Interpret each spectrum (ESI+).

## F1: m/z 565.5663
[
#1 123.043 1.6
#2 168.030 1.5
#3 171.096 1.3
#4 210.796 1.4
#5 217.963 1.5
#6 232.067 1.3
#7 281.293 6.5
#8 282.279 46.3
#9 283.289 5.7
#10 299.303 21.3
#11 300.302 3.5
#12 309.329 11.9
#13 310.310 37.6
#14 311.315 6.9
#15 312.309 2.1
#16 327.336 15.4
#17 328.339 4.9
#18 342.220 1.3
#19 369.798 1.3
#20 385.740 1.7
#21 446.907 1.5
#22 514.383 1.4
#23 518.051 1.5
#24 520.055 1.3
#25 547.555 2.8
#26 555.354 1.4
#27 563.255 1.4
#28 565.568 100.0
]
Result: [M+H]+ of C36H72N2O2; probably N-[2-(hexadecanoylamino)ethyl]octadecanamide, CCCCCCCCCCCCCCCCCC(=O)NCCNC(=O)CCCCCCCCCCCCCCC or a near isomer. Confidence 0.71. Retention time: 13.1 min.
Fragment ions: 565.568 = C36H73N2O2+ (precursor); 547.555 = C36H71N2O+; 327.336 = C20H43N2O+; 310.310 = C20H40NO+; 299.303 = C18H39N2O+; 282.279 = C18H36NO+; 281.293 = C18H37N2+
Possible structures for C36H72N2O2 [M+H]+ (probability): N-[2-(hexadecanoylamino)ethyl]octadecanamide, CCCCCCCCCCCCCCCCCC(=O)NCCNC(=O)CCCCCCCCCCCCCCC: 71%; none of these: 29%

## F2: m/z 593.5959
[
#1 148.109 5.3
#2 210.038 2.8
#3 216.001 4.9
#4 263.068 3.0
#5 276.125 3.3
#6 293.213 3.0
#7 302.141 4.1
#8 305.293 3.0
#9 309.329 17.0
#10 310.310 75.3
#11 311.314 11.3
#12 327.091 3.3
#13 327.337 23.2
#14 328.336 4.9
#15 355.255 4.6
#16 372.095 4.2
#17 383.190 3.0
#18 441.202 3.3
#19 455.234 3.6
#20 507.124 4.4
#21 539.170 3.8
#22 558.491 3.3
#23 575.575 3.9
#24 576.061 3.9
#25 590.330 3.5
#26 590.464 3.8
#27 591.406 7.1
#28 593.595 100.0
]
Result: Tentative composition C38H77N2O2+. Likely class: Fatty Acyls. Confidence 0.68. Retention time: 13.0 min.
Fragment ions: 593.595 = C38H77N2O2+ (precursor); 327.337 = C20H43N2O+; 310.310 = C20H40NO+
Possible structures for C38H76N2O2 [M+H]+ (probability): CCCCCCCCCCCCCCCCCC(=O)NCCNC(=O)CCCCCCCCCCCCCCCCC: 46%; CC(C)CCCCCCCCCCCCCCC(=O)NCCNC(=O)CCCCCCCCCCCCCCC(C)C: 3%; none of these: 51%

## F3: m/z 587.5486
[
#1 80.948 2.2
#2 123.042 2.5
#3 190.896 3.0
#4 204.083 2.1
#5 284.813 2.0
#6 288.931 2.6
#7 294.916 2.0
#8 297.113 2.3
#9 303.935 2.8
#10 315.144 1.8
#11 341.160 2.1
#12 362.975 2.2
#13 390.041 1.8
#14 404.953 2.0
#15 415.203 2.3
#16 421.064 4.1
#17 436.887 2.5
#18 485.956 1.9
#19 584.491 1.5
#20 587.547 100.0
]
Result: Ion formula C36H72N2NaO2+; adduct and structure open. This ion alone may not settle the call. Retention time: 13.1 min.

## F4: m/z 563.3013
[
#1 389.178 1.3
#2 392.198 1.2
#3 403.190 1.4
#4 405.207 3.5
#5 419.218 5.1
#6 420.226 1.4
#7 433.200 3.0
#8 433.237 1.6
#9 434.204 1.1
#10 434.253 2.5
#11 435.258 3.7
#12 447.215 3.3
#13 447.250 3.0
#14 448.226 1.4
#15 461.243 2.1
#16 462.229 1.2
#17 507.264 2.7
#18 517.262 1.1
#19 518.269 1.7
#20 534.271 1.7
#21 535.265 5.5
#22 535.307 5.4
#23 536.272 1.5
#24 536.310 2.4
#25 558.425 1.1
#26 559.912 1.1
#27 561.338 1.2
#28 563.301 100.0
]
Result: Neutral losses: CO to 535.307, C2H6O to 517.262. No confident formula. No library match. Retention time: 11.8 min.

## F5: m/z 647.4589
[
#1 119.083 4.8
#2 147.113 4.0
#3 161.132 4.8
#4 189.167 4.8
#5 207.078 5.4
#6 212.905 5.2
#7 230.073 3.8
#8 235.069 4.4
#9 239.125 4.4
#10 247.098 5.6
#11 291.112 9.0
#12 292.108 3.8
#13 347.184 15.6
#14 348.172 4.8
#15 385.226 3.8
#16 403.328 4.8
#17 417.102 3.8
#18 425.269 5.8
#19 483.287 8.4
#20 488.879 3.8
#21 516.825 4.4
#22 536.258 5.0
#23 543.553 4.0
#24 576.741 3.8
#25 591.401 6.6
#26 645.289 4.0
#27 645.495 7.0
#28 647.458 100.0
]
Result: Tentative composition C42H64O3P+. A better scan would help confirm this. Retention time: 13.8 min.

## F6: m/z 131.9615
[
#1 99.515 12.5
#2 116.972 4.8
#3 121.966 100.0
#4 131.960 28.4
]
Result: Reads as inorganic or metal-containing ion. A better scan would help confirm this. Confidence 0.71. Retention time: 13.4 min.

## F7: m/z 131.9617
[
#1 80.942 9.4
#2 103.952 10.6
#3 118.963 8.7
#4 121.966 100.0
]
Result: Reads as inorganic or metal-containing ion. Confidence 0.80. Retention time: 12.6 min.

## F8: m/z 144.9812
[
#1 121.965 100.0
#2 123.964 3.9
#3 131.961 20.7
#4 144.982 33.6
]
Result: Reads as inorganic or metal-containing ion. Confidence 0.80. Retention time: 13.3 min.

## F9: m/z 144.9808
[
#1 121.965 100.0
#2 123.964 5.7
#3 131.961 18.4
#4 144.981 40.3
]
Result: Reads as inorganic or metal-containing ion. Confidence 0.80. Retention time: 14.0 min.

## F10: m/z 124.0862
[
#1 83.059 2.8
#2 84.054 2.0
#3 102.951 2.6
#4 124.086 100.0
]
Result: Ion formula C6H10N3+; adduct and structure open. A better scan would help confirm this. Retention time: 11.9 min.

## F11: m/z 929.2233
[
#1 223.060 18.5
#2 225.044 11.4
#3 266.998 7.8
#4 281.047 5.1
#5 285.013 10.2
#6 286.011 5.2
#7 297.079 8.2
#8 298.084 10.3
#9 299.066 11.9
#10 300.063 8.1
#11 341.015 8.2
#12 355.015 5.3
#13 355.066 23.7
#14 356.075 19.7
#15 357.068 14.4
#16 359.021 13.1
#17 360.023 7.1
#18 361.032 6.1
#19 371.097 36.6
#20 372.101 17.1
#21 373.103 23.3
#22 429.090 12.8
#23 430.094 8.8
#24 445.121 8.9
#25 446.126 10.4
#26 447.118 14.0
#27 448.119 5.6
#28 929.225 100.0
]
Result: Reads as siloxane background ion. A better scan would help confirm this. Confidence 0.93. Retention time: 14.1 min.

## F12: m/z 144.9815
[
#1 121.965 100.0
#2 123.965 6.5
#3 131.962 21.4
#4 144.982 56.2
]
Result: Reads as inorganic or metal-containing ion. Confidence 0.80. Retention time: 12.5 min.

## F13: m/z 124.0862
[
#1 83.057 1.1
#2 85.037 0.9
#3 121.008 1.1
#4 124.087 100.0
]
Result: Ion formula C6H10N3+; adduct and structure open. A better scan would help confirm this. Retention time: 14.0 min.

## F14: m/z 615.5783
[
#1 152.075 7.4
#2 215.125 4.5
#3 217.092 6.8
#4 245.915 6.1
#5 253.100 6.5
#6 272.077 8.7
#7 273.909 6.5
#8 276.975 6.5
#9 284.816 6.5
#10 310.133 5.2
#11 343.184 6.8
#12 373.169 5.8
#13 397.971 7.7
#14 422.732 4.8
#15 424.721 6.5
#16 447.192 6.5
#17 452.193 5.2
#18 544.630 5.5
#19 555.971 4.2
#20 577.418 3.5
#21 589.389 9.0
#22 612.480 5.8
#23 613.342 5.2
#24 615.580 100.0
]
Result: Tentative composition C38H76N2NaO2+. This ion alone may not settle the call. Retention time: 13.0 min.

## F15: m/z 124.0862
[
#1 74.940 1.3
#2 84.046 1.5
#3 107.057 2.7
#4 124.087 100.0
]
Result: Tentative composition C6H10N3+. Retention time: 12.4 min.

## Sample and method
Organism or sample type: Citrus sinensis
Acquired on: maXis 4G
Study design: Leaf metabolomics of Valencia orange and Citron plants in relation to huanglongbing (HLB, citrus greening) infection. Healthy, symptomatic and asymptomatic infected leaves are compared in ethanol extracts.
Extract: ethanol
Material: leaf
Strain: Valencia orange
Project: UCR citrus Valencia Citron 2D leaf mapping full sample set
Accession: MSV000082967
